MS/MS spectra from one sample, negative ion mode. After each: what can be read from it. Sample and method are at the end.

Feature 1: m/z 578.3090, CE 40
78.958 51.9 [O3P-], 96.969 6.4 [H2O4P-], 152.995 100.0 [C3H6O5P-], 217.856 13.7, 217.901 6.2, 224.855 4.6, 224.878 6.2, 253.218 11.9, 267.233 45.6, 268.236 8.5, 295.264 10.4, 421.236 7.2 [C20H38O7P- (loss of C7H11NO3)], 464.280 11.9, 578.312 44.8 [precursor]
Call: C27H49NO10P-; most likely C27H50NO10P as [M-H]-. No structure assigned. Class: Glycerophospholipids. A better scan would help confirm this. It comes off at 598 s.
Structure candidates for C27H50NO10P [M-H]-, most likely first: 0.11 CCCCCCCC=CCCCCCCCC(=O)OCC(O)COP(=O)(O)OCC(NC(=O)CCC)C(=O)O; 0.89 other

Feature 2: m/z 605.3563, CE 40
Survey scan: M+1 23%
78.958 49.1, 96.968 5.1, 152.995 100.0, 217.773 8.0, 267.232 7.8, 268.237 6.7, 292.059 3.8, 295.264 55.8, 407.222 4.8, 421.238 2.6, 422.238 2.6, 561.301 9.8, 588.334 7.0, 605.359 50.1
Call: Formula candidates: C24H54N4O11P-, score 0.24. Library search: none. It comes off at 595 s.

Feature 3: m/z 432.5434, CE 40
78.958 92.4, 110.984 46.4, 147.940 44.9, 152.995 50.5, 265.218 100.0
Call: Reads as inorganic or metal-containing ion. A better scan would help confirm this. It comes off at 591 s.

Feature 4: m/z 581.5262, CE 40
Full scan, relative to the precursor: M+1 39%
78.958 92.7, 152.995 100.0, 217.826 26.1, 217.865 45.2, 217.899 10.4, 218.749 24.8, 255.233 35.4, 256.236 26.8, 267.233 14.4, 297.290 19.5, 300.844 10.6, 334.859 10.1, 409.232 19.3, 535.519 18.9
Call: Best ion formula, uncertain: C35H69N2O4-. A better scan would help confirm this. Some main peaks are unassigned, so the spectrum may be mixed. It comes off at 592 s.

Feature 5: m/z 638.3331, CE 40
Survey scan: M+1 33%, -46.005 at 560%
78.958 54.2 [O3P-], 96.968 5.9 [H2O4P-], 152.995 100.0 [C3H6O5P-], 153.999 3.1, 218.744 4.1, 267.233 31.1 [C17H31O2-], 268.237 3.4, 421.236 10.7 [C20H38O7P-], 422.240 4.2, 435.251 6.4 [C21H40O7P-], 503.241 4.1, 574.279 16.7, 576.314 3.8, 606.305 22.3 [C28H49NO11P- (loss of CH4O)]
Call: Best ion formula, uncertain: C29H53NO12P-. Class: Glycerophospholipids. Another ion of the same compound would help confirm this. It comes off at 594 s.

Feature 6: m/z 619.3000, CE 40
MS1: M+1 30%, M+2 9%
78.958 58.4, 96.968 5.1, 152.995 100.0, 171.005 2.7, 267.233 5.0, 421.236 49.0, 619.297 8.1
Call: Formula candidates: C33H48O9P-, score 0.22. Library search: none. It comes off at 598 s.

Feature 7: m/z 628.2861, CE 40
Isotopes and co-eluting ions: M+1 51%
78.958 11.2 [O3P-], 87.106 3.4, 112.984 5.1 [C2H2NaO4-], 140.010 3.9, 152.995 10.8, 221.858 14.6, 256.236 4.3, 267.234 10.7, 295.264 100.0 [C19H35O2-], 309.173 3.2, 492.310 44.3, 560.298 18.9 [C27H47NO9P- (loss of CHNaO2)]
Call: Best ion formula, uncertain: C28H48NNaO11P-. Another ion of the same compound would help confirm this. It comes off at 596 s.

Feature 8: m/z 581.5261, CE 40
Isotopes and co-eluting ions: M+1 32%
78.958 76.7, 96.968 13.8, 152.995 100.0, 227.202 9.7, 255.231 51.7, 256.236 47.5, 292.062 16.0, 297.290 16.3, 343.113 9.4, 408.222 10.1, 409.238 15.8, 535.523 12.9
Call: Best ion formula, uncertain: C35H69N2O4-. A better scan would help confirm this. It comes off at 597 s.

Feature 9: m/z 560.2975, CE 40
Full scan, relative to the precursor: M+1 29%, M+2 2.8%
78.958 35.4 [O3P-], 96.968 2.6, 152.995 42.2 [C3H6O5P-], 214.047 2.1, 217.937 6.5, 217.973 2.9, 218.748 3.2, 218.769 3.2, 267.233 100.0 [C17H31O2-], 268.234 2.2, 292.059 21.4, 295.264 95.3 [C19H35O2-], 492.309 41.8, 560.299 69.1 [precursor]
Call: The ion is C27H47NO9P-. A better scan would help confirm this. It comes off at 597 s.

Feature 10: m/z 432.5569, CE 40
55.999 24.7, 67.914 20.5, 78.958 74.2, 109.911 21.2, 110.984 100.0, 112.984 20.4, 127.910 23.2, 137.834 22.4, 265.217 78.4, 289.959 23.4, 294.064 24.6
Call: Reads as inorganic or metal-containing ion. It comes off at 598 s.

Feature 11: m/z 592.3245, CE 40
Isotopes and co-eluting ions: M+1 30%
78.958 27.5 [O3P-], 96.968 3.0, 152.995 34.9 [C3H6O5P-], 218.981 4.5, 267.233 100.0 [C17H31O2-], 268.237 4.2, 292.059 13.1, 295.263 6.3 [C19H35O2-], 560.302 3.6, 592.326 55.4 [precursor]
Call: C28H51NO10P-; most likely C28H52NO10P as [M-H]-. No structure assigned. Class: Glycerophospholipids. It comes off at 598 s.
Structure candidates for C28H52NO10P [M-H]-, most likely first: 0.28 CCCCCCCC=CCCCCCCCC(=O)OCC(O)COP(=O)(O)OCC(NC(=O)CCCC)C(=O)O; 0.07 CCCCCCCC=CCCCCCCCC(=O)NC(COP(=O)(O)OCC(O)COC(=O)CCCC)C(=O)O; 0.05 CCCCCCCCC=CCCCCCCCC(=O)OCC(O)COP(=O)(O)OCC(NC(=O)CCC)C(=O)O; 0.03 CCCCCCC=CCCCCCCCC(=O)OCC(O)COP(=O)(O)OCC(NC(=O)CCCCC)C(=O)O; 0.57 other

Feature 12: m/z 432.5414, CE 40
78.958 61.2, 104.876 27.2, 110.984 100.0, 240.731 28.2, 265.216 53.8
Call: Reads as inorganic or metal-containing ion. The spectrum may be mixed. It comes off at 597 s.

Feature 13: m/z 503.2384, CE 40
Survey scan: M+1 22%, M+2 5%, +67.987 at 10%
78.958 3.6, 110.984 2.8, 185.021 2.8, 218.254 2.8, 267.233 100.0 [C17H31O2-], 268.236 2.2, 435.251 36.5 [C21H40O7P- (loss of CHNaO2)], 503.239 2.6 [precursor]
Call: Likely the lipid LPA 18:1 (C21H41O7P, [M-H+HCOONa]-). Another ion of the same compound would help confirm this. It comes off at 593 s.

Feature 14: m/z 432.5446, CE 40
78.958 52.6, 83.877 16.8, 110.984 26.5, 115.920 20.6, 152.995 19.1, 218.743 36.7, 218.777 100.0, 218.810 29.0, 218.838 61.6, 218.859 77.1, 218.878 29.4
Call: Reads as inorganic or metal-containing ion. It comes off at 594 s.

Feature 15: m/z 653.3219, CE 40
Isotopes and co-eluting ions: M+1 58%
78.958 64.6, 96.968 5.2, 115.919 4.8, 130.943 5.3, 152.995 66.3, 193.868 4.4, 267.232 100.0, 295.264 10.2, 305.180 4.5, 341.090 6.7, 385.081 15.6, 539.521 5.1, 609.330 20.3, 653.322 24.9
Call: Mass differences fit CO2 to 609.330. Formula candidates: C30H55O11P2-, score 0.51. If right, neutral C30H56O11P2, [M-H]-. If C30H55O11P2-: peaks explained: 609.330 C29H55O9P2-, 385.081 C13H23O9P2-, 341.090 C12H23O7P2-, 295.264 C19H35O2-, 267.232 C17H31O2-, 152.995 C3H6O5P-, 96.968 H2O4P-, 78.958 O3P-. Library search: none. It comes off at 593 s.

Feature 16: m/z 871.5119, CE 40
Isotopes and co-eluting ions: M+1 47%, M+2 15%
78.958 4.9 [O3P-], 110.984 3.7, 167.010 2.6, 185.021 2.5, 218.219 3.8, 267.233 100.0 [C17H31O2-], 268.236 2.1, 435.251 62.4
Call: Best ion formula, uncertain: C42H81O14P2-. Another ion of the same compound would help confirm this. It comes off at 594 s.

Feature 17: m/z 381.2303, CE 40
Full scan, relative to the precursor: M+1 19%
78.958 8.6, 79.956 7.4, 95.951 1.5, 96.959 54.2 [HO4S-], 122.975 2.7 [C2H3O4S-], 152.995 18.1, 218.001 3.3, 218.028 3.1, 381.232 100.0 [precursor]
Call: Tentatively 2-(2-tetradecoxyethoxy)ethyl hydrogen sulfate, CCCCCCCCCCCCCCOCCOCCOS(=O)(=O)O or a related isomer (C18H38O6S, [M-H]-). Class: Organic sulfuric acids and derivatives. It comes off at 595 s.
Structure candidates for C18H38O6S [M-H]-, most likely first: 0.51 2-(2-tetradecoxyethoxy)ethyl hydrogen sulfate, CCCCCCCCCCCCCCOCCOCCOS(=O)(=O)O; 0.49 other

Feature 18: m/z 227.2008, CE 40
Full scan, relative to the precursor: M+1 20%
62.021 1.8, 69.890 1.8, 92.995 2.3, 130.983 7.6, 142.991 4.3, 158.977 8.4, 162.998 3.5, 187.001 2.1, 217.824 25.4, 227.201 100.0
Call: Best ion formula, uncertain: C14H27O2-. May be an in-source fragment. It comes off at 596 s.

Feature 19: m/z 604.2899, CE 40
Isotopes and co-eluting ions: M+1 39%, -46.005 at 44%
78.958 61.8 [O3P-], 96.968 6.3 [H2O4P-], 115.919 2.4, 150.979 2.3, 152.995 100.0 [C3H6O5P-], 217.812 20.6, 267.233 55.9 [C17H31O2-], 292.059 9.3, 295.263 8.3 [C19H35O2-], 421.235 15.5, 560.299 42.7 [C27H47NO9P- (loss of CO2)], 561.304 2.8, 572.300 2.5
Call: Best ion formula, uncertain: C28H47NO11P-. Class: Glycerophospholipids. It comes off at 593 s.

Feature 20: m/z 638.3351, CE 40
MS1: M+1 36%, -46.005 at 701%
78.958 55.0 [O3P-], 96.968 5.3 [H2O4P-], 152.995 100.0 [C3H6O5P-], 153.998 2.8, 217.771 12.5, 267.233 35.4 [C17H31O2-], 268.236 4.5, 421.235 8.3 [C20H38O7P-], 422.240 4.9, 435.250 5.1 [C21H40O7P-], 503.241 4.6, 574.278 17.3 [C27H45NO10P- (loss of C2H8O2)], 576.316 3.2, 606.305 21.4 [C28H49NO11P- (loss of CH4O)]
Call: Best ion formula, uncertain: C29H53NO12P-. Another ion of the same compound would help confirm this. It comes off at 593 s.

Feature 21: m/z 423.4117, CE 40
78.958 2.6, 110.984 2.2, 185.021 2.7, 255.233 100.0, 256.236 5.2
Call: Best ion formula, uncertain: C28H53O2-. The selected precursor is its M+2 isotope peak. The spectrum may be mixed. It comes off at 594 s.

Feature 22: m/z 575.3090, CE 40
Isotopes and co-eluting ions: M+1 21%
63.923 2.4, 78.958 54.1 [O3P-], 96.968 4.6 [H2O4P-], 116.927 5.4, 152.995 100.0 [C3H6O5P-], 179.010 3.5, 217.877 5.8, 222.053 2.4, 267.233 74.2 [C17H31O2-], 268.236 3.2, 307.070 14.9, 421.236 15.8, 464.280 5.7, 575.310 58.5 [precursor]
Call: Best ion formula, uncertain: C27H48N2O9P-. It comes off at 594 s.

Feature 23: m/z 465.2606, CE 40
78.958 75.6 [O3P-], 110.984 79.3 [CH4O4P-], 140.010 4.4, 152.995 2.4, 196.038 5.1, 214.048 2.3, 267.233 39.8 [C17H31O2- (loss of C5H11O6P)], 268.236 100.0, 269.239 3.1
Call: Best ion formula, uncertain: C22H42O8P-. Another ion of the same compound would help confirm this. The spectrum may be mixed. It comes off at 592 s.

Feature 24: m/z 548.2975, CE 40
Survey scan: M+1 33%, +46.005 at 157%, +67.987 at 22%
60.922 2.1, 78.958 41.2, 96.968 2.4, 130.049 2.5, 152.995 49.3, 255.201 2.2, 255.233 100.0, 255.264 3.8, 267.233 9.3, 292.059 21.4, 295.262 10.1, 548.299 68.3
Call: Formula candidates: C26H47NO9P-, score 0.76. If right, neutral C26H48NO9P, [M-H]-. If C26H47NO9P-: fragment formulas: 295.262 C19H35O2-, 255.233 C16H31O2-, 152.995 C3H6O5P-, 78.958 O3P-. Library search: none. It comes off at 596 s.

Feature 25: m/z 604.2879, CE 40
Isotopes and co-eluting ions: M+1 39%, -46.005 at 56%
78.958 68.2 [O3P-], 96.968 7.2 [H2O4P-], 115.919 2.8, 152.995 100.0 [C3H6O5P-], 171.005 2.5, 267.233 47.1 [C17H31O2-], 268.234 2.5, 292.059 9.7 [C17H10NO4-], 295.263 13.9 [C19H35O2-], 421.234 15.9, 560.299 43.8, 561.309 2.6, 572.295 2.6
Call: Best ion formula, uncertain: C28H47NO11P-. Class: Glycerophospholipids. It comes off at 596 s.

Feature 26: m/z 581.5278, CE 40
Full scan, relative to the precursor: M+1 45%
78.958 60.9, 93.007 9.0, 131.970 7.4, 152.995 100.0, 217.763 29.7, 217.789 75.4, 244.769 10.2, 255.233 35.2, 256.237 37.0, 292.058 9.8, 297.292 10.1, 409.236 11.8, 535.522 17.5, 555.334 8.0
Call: Best ion formula, uncertain: C35H69N2O4-. A better scan would help confirm this. Some main peaks are unassigned, so the spectrum may be mixed. It comes off at 596 s.

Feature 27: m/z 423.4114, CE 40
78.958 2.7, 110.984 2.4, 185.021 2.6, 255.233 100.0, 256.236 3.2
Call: Best ion formula, uncertain: C28H53O2-. The selected precursor is its M+2 isotope peak. The spectrum may be mixed. It comes off at 597 s.

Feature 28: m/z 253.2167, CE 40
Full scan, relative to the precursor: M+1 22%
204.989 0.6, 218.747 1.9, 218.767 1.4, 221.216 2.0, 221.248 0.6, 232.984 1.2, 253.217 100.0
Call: Best ion formula, uncertain: C16H29O2-. May be an in-source fragment. It comes off at 596 s.

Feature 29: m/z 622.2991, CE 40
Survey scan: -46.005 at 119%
72.042 5.5, 78.958 66.7 [O3P-], 113.023 6.1 [C5H5O3-], 152.995 100.0 [C3H6O5P-], 224.890 7.6, 253.218 9.9, 267.233 92.3, 281.251 7.6, 421.237 11.7 [C27H33O4-], 430.996 7.0, 464.280 21.1, 501.381 6.1, 546.276 6.5, 560.307 9.3
Call: Best ion formula, uncertain: C28H49NO12P-. It comes off at 598 s.

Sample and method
Species: Edwardsiella tarda
Acquired on: Agilent 6470A
Strain: ATCC 15947
Medium: M9 minimal medium
Time: 5 h
Material: Bacterial cells
Treatment: control (no arginine)
Run details: sample source: Wild-type
Study: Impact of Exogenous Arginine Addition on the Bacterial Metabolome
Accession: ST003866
